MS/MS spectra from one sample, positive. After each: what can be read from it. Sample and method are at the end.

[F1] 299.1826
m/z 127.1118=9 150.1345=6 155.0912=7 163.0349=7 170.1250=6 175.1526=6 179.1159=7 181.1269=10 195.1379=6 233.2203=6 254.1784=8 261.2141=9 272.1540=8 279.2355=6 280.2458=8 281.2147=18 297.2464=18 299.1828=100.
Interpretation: Small ions: 127.1118 C8H15O+. Eluted at 5.1 min.

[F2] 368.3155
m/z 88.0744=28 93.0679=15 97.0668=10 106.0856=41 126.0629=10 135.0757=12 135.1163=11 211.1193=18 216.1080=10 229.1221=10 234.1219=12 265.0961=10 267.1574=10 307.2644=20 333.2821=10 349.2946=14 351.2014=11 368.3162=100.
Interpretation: Composition C22H42NO3+; not identified further. This scan alone may not settle the call. Eluted at 5.1 min.

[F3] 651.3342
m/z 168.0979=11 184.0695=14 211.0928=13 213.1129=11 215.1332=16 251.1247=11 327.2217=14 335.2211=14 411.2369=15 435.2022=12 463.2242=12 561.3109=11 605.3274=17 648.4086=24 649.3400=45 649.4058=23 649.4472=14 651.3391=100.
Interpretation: Precursor loses CH2O2 to 605.3274. Eluted at 5.4 min.

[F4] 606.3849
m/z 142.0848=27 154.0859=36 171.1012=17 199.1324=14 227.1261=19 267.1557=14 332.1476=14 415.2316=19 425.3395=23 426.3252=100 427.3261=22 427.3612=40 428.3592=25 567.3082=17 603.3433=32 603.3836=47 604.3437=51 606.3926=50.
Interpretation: Small ions: 171.1012 C9H15O3+, 154.0859 C8H12NO2+. Eluted at 5.3 min.

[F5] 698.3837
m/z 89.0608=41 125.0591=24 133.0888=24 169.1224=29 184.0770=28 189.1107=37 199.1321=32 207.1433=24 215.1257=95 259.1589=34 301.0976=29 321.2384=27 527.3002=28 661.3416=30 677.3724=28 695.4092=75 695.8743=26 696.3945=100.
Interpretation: Small ions: 169.1224 C10H17O2+, 125.0591 C7H9O2+. Eluted at 5.2 min.

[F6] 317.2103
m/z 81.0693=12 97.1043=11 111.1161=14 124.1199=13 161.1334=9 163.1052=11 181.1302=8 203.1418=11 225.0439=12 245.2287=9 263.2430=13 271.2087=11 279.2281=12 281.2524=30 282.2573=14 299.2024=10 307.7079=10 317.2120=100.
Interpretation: Composition C20H29O3+; not identified further. This scan alone may not settle the call. Eluted at 5.3 min.

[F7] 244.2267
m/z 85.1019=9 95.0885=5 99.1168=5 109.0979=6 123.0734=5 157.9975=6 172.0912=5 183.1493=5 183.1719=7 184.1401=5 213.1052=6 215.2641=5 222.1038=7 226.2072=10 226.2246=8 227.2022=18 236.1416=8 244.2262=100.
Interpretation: Composition C14H30NO2+; not identified further. This scan alone may not settle the call. Eluted at 5.2 min.

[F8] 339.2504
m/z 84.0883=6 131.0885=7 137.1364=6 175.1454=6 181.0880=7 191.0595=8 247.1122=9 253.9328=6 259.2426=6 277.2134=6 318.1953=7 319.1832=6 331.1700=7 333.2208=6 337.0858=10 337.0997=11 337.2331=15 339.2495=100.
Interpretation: Tentative composition C18H36NaO4+. Eluted at 5.3 min.

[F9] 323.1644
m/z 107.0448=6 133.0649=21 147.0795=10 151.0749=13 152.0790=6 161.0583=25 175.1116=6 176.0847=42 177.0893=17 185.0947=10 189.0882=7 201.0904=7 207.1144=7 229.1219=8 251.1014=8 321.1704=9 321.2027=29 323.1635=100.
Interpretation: Tentative composition C21H23O3+. This scan alone may not settle the call. Eluted at 5.1 min.

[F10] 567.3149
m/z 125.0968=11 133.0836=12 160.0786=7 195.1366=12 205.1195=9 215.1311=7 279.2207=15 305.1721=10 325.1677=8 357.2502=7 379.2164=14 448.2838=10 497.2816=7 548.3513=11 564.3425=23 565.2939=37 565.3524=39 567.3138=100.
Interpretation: Tentative composition C28H48NaO10+. This scan alone may not settle the call. Eluted at 5.1 min.

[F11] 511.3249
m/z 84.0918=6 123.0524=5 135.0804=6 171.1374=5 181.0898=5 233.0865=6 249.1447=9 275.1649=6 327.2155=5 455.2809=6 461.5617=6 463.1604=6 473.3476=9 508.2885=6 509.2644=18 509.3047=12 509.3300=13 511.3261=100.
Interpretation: Small ions: 171.1374 C10H19O2+, 135.0804 C9H11O+. Eluted at 5.3 min.

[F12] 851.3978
m/z 161.1247=9 189.1142=16 215.1273=14[C11H19O4+] 255.1355=9[C15H20NaO2+] 292.0596=9 417.2137=10 437.1953=100[C26H29O6+] 438.1879=15[C22H30O9+•] 438.2601=10[C24H38O7+•] 515.2836=10 647.2409=10 691.3967=10 847.5369=10 848.4471=15 848.5085=16 848.5431=19 849.4255=14 849.4960=41.
Interpretation: Tentative composition C48H60NaO12+. Estimated probability 0.59. Eluted at 5.0 min.

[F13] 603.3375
m/z 125.0964=8[C8H13O+] 171.1015=20[C9H15O3+] 189.1116=10[C9H17O4+] 227.1283=66[C12H19O4+] 228.1302=13 245.1382=8[C12H21O5+] 379.2184=5 397.2226=54[C21H33O7+] 398.2249=13 415.2336=100 416.2378=29 417.2390=5 549.3065=9[C30H45O9+ (loss of 3 H2O)] 567.3173=42[C30H47O10+ (loss of 2 H2O)] 568.3199=15 585.3275=42[C30H49O11+ (loss of H2O)] 586.3312=18 601.3476=5.
Interpretation: Composition C30H51O12+; not identified further. Estimated probability 0.99. Eluted at 5.1 min.

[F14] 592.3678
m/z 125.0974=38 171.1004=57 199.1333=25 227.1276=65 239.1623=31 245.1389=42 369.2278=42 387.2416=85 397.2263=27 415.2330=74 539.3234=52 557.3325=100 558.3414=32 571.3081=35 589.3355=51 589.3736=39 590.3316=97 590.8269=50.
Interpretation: Composition C29H54NO11+; not identified further. This scan alone may not settle the call. Eluted at 5.0 min.

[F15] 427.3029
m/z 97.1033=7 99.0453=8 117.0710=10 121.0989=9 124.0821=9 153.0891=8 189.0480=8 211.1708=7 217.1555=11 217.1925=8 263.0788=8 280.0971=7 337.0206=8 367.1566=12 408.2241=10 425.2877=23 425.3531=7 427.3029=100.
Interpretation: Tentative composition C22H44NaO6+. Eluted at 5.4 min.

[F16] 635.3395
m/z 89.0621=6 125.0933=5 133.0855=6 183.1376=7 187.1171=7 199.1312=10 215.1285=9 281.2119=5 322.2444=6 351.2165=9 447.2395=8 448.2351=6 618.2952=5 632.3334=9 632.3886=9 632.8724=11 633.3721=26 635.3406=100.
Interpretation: Tentative composition C30H47N6O9+. This spectrum alone may not be enough to confirm it. Eluted at 5.4 min.

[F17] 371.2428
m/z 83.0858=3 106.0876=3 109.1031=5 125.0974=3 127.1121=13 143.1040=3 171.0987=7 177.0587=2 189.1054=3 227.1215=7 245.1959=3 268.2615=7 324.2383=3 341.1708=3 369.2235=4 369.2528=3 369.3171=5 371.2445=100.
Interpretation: Tentative composition C20H35O6+. Eluted at 5.4 min.

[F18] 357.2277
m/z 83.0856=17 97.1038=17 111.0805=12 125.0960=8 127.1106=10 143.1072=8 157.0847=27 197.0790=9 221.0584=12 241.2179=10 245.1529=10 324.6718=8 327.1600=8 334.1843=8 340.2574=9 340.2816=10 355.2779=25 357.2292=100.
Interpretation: Small ions: 125.0960 C8H13O+, 111.0805 C7H11O+, 83.0856 C6H11+. Eluted at 5.1 min.

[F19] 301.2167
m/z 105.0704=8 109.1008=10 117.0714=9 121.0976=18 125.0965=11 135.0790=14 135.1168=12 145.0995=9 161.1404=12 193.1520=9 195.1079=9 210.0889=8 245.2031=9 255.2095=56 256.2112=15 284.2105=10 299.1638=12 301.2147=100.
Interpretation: Tentative composition C20H29O2+. Eluted at 5.0 min.

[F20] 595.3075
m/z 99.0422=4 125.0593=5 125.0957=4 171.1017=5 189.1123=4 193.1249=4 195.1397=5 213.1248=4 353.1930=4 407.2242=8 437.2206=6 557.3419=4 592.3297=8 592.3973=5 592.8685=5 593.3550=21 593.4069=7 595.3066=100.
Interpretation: Small ions: 171.1017 C9H15O3+, 125.0957 C8H13O+, 125.0593 C7H9O2+. Eluted at 5.2 min.

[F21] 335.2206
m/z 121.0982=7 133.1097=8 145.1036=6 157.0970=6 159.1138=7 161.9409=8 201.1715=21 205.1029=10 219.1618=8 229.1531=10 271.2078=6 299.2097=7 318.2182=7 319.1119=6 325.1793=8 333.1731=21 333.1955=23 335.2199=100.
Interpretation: Composition C20H31O4+; not identified further. This scan alone may not settle the call. Eluted at 5.4 min.

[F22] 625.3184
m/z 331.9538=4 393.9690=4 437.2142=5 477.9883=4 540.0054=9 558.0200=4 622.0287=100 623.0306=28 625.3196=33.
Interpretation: Tentative composition C30H50NaO12+. Another ion of the same compound would help confirm this. Much of the strong signal is not assigned to this ion. Eluted at 5.1 min.

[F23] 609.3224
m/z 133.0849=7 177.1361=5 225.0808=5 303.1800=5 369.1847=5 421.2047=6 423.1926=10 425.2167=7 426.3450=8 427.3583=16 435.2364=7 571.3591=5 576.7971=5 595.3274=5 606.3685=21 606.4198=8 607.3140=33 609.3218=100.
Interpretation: Tentative composition C30H50NaO11+. Another ion of the same compound would help confirm this. Eluted at 5.3 min.

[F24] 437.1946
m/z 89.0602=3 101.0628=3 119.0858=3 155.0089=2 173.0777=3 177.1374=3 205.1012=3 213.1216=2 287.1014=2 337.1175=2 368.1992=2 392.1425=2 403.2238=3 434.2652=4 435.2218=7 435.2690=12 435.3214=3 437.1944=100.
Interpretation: Tentative composition C24H30NaO6+. This scan alone may not settle the call. Eluted at 5.0 min.

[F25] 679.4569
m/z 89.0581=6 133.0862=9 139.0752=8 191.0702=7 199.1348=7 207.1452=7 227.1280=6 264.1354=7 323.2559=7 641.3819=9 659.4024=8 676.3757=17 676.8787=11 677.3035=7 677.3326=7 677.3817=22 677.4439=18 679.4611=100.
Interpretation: Small ions: 139.0752 C8H11O2+, 133.0862 C6H13O3+. Possible markers: 133.0862 (polyethylene glycol unit). Eluted at 5.2 min.
